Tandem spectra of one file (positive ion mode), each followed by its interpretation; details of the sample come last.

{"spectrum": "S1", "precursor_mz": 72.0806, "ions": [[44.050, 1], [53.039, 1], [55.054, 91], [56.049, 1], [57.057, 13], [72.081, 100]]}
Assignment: Ion formula C4H10N+; adduct and structure open. Possibly formed in the source. Confidence 1.00. tR 1115 s. Collision energy 50.
Peaks:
m/z 72.081 C4H10N+ precursor
m/z 55.054 C4H7+ (loss of NH3)

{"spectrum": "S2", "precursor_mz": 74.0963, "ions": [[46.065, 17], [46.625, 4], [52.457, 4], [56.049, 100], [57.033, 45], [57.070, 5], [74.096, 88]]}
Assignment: Ion C4H12N+, likely [M+H]+ of C4H11N; structure open. The spectrum may be mixed. tR 1115 s. Collision energy 50.

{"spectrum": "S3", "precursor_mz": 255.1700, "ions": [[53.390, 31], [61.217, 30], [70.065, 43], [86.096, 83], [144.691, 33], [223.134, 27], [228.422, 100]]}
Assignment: Best ion formula, uncertain: C13H23N2O3+. Much of the strong signal is not assigned to this ion. tR 1115 s. Collision energy 50.

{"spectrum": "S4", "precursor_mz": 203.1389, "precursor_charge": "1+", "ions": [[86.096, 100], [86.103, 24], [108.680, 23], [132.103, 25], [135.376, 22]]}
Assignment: Ion C9H19N2O3+, likely [M+H]+ of C9H18N2O3; structure open. Confidence 0.83. tR 1116 s. Collision energy 50.
Ranked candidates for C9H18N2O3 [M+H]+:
0.37 Ala-Leu, CC(C)CC(NC(=O)C(C)N)C(=O)O
0.07 Leu-ala, CC(C)CC(N)C(=O)NC(C)C(=O)O
0.06 Ala-Ile, CCC(C)C(NC(=O)C(C)N)C(=O)O
0.03 H-Beta-Ala-Leu-OH, CC(C)CC(NC(=O)CCN)C(=O)O
0.47 something else
Peaks:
m/z 132.103 C6H14NO2+ (loss of C3H5NO)
m/z 86.096 C5H12N+

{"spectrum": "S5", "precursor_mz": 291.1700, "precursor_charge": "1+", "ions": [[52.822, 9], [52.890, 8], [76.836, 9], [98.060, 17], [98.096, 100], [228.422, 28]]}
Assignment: Ion C16H23N2O3+, likely [M+H]+ of C16H22N2O3; structure open. Class: Benzene and substituted derivatives. Confidence 0.95. tR 1116 s. Collision energy 50.
Ranked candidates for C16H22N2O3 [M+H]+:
0.42 ethyl piperidinoacetylaminobenzoate, CCOC(=O)c1ccc(NC(=O)CN2CCCCC2)cc1
0.58 something else
Peaks:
m/z 98.096 C6H12N+
m/z 98.060 C5H8NO+

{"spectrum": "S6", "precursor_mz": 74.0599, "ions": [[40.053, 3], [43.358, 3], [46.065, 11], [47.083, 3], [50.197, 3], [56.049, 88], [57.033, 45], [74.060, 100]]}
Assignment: Ion C3H8NO+, likely [M+H]+ of C3H7NO; structure open. Confidence 0.89. tR 1116 s. Collision energy 50.
Ranked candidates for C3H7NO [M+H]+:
0.39 Aminoacetone, CC(=O)CN
0.09 Propanamide, CCC(N)=O
0.03 2-aminoprop-2-en-1-ol, C=C(N)CO
0.49 something else
Peaks:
m/z 74.060 C3H8NO+ precursor
m/z 57.033 C3H5O+ (loss of NH3)
m/z 56.049 C3H6N+ (loss of H2O)
m/z 46.065 C2H8N+ (loss of CO)

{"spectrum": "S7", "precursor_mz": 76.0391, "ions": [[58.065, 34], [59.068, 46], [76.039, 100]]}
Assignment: Best ion formula, uncertain: C2H6NO2+. tR 1116 s. Collision energy 50.

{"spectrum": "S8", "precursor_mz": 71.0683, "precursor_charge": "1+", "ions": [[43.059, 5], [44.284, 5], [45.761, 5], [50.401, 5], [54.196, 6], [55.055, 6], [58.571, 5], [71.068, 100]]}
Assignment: Ion formula C4H8N+; adduct and structure open. The selected precursor is its M+1 isotope peak. tR 1117 s. Collision energy 50.

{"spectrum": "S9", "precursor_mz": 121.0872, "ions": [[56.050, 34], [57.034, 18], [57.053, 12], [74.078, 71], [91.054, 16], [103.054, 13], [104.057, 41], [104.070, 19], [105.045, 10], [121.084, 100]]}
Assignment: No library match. Formula: undetermined. Low-mass fragments fit 91.054 C7H7+, 56.050 C3H6N+. Possible markers: 91.054 (benzyl or tropylium). The spectrum may be mixed. tR 1117 s. Collision energy 50.

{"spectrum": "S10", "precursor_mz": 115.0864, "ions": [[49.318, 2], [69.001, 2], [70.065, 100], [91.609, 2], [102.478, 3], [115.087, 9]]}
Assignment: Ion C5H11N2O+, likely [M+H]+ of C5H10N2O; structure open. A better scan would help confirm this. Confidence 0.78. tR 1117 s. Collision energy 50.
Ranked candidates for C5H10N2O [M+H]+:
0.29 prolinamide, NC(=O)C1CCCN1
0.71 something else
Peaks:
m/z 115.087 C5H11N2O+ precursor
m/z 70.065 C4H8N+ (loss of CH3NO)

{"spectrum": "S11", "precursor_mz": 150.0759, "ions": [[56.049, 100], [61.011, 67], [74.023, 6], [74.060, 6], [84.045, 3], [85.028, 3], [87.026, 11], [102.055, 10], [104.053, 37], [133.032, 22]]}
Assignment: Ion C5H12NO4+, likely [M+H]+ of C5H11NO4; structure open. Much of the strong signal is not assigned to this ion. The spectrum may be mixed. tR 1118 s. Collision energy 50.

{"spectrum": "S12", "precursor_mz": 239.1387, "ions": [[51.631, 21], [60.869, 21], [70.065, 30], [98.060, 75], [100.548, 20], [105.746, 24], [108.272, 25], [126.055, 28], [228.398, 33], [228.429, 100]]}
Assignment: Ion formula C12H19N2O3+; adduct and structure open. Much of the strong signal is not assigned to this ion. tR 1118 s. Collision energy 50.

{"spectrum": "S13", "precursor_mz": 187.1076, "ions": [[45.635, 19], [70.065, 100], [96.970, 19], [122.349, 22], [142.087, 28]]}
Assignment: Ion C8H15N2O3+, likely [M+H]+ of C8H14N2O3; structure open. Confidence 0.85. tR 1118 s. Collision energy 50.
Ranked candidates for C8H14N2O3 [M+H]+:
0.32 Alanyl-proline, CC(N)C(=O)N1CCCC1C(=O)O
0.68 something else
Peaks:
m/z 142.087 C7H12NO2+ (loss of CH3NO)
m/z 70.065 C4H8N+

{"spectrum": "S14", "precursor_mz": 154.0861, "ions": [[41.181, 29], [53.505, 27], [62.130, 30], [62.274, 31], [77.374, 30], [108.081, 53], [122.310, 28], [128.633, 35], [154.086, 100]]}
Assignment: Ion formula C8H12NO2+; adduct and structure open. A better scan would help confirm this. Much of the strong signal is not assigned to this ion. tR 1119 s. Collision energy 50.

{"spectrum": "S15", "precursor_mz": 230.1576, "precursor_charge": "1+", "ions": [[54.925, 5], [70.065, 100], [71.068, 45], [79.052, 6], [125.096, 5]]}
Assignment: Ion C11H21N2O3+, likely [M+H]+ of C11H20N2O3; structure open. The selected precursor is its M+1 isotope peak. Confidence 0.72. tR 1119 s. Collision energy 50.

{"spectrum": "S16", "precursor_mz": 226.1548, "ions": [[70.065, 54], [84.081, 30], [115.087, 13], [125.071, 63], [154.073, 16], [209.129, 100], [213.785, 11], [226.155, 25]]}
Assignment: Ion C11H20N3O2+, likely [M+H]+ of C11H19N3O2; structure open. Class: Carboxylic acids and derivatives. Confidence 0.82. tR 1119 s. Collision energy 50.
Ranked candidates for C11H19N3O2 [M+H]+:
0.30 NCCCCC1NC(=O)C2CCCN2C1=O
0.70 something else
Peaks:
m/z 226.155 C11H20N3O2+ precursor
m/z 209.129 C11H17N2O2+ (loss of NH3)
m/z 154.073 C7H10N2O2+•
m/z 125.071 C6H9N2O+
m/z 115.087 C5H11N2O+
m/z 84.081 C5H10N+
m/z 70.065 C4H8N+

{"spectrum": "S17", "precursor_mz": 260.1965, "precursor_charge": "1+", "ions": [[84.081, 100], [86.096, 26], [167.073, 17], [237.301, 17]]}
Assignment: [M+H]+ of C12H25N3O3; probably H-Lys-Leu-OH, CC(C)CC(NC(=O)C(N)CCCCN)C(=O)O or a near isomer. Confidence 0.74. tR 1120 s. Collision energy 50.
Ranked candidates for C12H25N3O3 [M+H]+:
0.26 H-Lys-Leu-OH, CC(C)CC(NC(=O)C(N)CCCCN)C(=O)O
0.74 something else
Peaks:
m/z 86.096 C5H12N+
m/z 84.081 C5H10N+

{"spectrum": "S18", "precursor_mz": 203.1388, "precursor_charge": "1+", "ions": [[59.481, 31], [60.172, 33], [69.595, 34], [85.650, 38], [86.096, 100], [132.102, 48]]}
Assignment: Ion C9H19N2O3+, likely [M+H]+ of C9H18N2O3; structure open. Confidence 0.98. tR 1120 s. Collision energy 50.
Ranked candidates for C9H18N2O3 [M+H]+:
0.39 Ala-Leu, CC(C)CC(NC(=O)C(C)N)C(=O)O
0.10 Ala-Ile, CCC(C)C(NC(=O)C(C)N)C(=O)O
0.51 something else
Peaks:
m/z 132.102 C6H14NO2+ (loss of C3H5NO)
m/z 86.096 C5H12N+

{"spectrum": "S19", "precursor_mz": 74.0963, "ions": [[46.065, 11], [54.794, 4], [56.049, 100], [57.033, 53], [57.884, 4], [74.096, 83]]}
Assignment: Best ion formula, uncertain: C4H12N+. The spectrum may be mixed. tR 1120 s. Collision energy 50.

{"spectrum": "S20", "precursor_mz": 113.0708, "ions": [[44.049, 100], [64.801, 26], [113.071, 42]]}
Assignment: Ion C5H9N2O+, likely [M+H]+ of C5H8N2O; structure open. A better scan would help confirm this. Confidence 0.80. tR 1121 s. Collision energy 50.
Ranked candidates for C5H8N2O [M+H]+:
0.21 2,4-dimethyl-1,2-dihydroimidazol-5-one, CC1=NC(C)NC1=O
0.06 1,2-dimethylimidazol-4-ol, Cc1nc(O)cn1C
0.73 something else
Peaks:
m/z 113.071 C5H9N2O+ precursor
m/z 44.049 C2H6N+ (loss of C3H3NO)

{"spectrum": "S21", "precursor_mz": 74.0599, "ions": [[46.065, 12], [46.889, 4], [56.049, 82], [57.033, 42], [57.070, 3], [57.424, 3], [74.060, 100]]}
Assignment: Ion C3H8NO+, likely [M+H]+ of C3H7NO; structure open. Confidence 0.89. tR 1121 s. Collision energy 50.
Ranked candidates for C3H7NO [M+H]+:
0.39 Aminoacetone, CC(=O)CN
0.09 Propanamide, CCC(N)=O
0.03 2-aminoprop-2-en-1-ol, C=C(N)CO
0.49 something else
Peaks:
m/z 74.060 C3H8NO+ precursor
m/z 57.033 C3H5O+ (loss of NH3)
m/z 56.049 C3H6N+ (loss of H2O)
m/z 46.065 C2H8N+ (loss of CO)

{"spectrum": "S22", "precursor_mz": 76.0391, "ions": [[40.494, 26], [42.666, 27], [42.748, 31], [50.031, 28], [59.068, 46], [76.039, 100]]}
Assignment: Best ion formula, uncertain: C2H6NO2+. A better scan would help confirm this. Much of the strong signal is not assigned to this ion. tR 1121 s. Collision energy 50.

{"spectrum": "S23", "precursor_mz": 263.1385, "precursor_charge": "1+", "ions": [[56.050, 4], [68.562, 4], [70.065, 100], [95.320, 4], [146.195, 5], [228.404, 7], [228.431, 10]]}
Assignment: Ion C14H19N2O3+, likely [M+H]+ of C14H18N2O3; structure open. A better scan would help confirm this. Confidence 0.91. tR 1121 s. Collision energy 50.
Ranked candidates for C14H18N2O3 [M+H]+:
0.29 Prolylyphenylalanine, O=C(O)C(Cc1ccccc1)NC(=O)C1CCCN1
0.71 something else
Peaks:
m/z 70.065 C4H8N+
m/z 56.050 C3H6N+

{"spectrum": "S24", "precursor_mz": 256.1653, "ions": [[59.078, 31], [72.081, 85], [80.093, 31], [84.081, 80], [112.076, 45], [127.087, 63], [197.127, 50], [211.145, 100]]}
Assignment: Ion formula C12H22N3O3+; adduct and structure open. Confidence 0.99. tR 1121 s. Collision energy 50.
Peaks:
m/z 197.127 C10H17N2O2+ (loss of C2H5NO)
m/z 127.087 C6H11N2O+
m/z 112.076 C6H10NO+
m/z 84.081 C5H10N+
m/z 72.081 C4H10N+

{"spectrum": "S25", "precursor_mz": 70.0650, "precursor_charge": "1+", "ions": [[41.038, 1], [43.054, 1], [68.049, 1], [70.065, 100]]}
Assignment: Ion formula C4H8N+; adduct and structure open. Confidence 0.99. tR 1122 s. Collision energy 50.
Peaks:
m/z 70.065 C4H8N+ precursor
m/z 43.054 C3H7+ (loss of HCN)
m/z 41.038 C3H5+ (loss of CH3N)

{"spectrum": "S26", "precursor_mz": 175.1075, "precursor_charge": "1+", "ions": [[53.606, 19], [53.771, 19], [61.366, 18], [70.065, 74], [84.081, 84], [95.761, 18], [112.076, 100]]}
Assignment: Ion formula C7H15N2O3+; adduct and structure open. Class: Carboxylic acids and derivatives. Confidence 0.99. The spectrum may be mixed. tR 1122 s. Collision energy 50.
Ranked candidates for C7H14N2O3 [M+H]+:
0.20 N-epsilon-Formyl-L-lysine, NC(CCCCNC=O)C(=O)O
0.80 something else
Peaks:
m/z 112.076 C6H10NO+ (loss of CH5NO2)
m/z 84.081 C5H10N+ (loss of C2H5NO3)
m/z 70.065 C4H8N+

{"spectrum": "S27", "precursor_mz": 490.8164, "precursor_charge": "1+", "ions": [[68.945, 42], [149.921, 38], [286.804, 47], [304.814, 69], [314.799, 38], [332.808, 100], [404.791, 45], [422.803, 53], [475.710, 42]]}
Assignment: Likely inorganic or metal-containing ion. Confidence 0.80. tR 1122 s. Collision energy 50.

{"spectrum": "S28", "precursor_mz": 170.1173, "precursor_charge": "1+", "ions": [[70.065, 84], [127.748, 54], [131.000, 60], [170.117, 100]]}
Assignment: Ion formula C9H16NO2+; adduct and structure open. A better scan would help confirm this. tR 1122 s. Collision energy 50.

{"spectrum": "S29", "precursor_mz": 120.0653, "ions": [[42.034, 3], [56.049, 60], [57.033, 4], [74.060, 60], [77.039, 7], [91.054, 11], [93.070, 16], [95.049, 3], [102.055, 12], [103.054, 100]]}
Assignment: Ion formula C4H10NO3+; adduct and structure open. Class: Carboxylic acids and derivatives. Confidence 1.00. tR 1123 s. Collision energy 50.
Peaks:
m/z 102.055 C4H8NO2+ (loss of H2O)
m/z 74.060 C3H8NO+ (loss of CH2O2)
m/z 57.033 C3H5O+ (loss of CH5NO2)
m/z 56.049 C3H6N+ (loss of CH2O2 + H2O)

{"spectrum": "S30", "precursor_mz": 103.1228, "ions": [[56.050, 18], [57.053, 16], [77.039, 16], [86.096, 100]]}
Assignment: [M+H]+ of C5H14N2, probably Cadaverine, NCCCCCN. Confidence 0.84. tR 1123 s. Collision energy 50.
Ranked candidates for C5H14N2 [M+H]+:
0.84 Cadaverine, NCCCCCN
0.16 something else
Peaks:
m/z 86.096 C5H12N+ (loss of NH3)
m/z 56.050 C3H6N+ (loss of C2H9N)

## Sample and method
Instrument: Thermo Orbitrap Exploris 240
Run type: pooled QC
This injection: material: Bacterial cells
Dataset: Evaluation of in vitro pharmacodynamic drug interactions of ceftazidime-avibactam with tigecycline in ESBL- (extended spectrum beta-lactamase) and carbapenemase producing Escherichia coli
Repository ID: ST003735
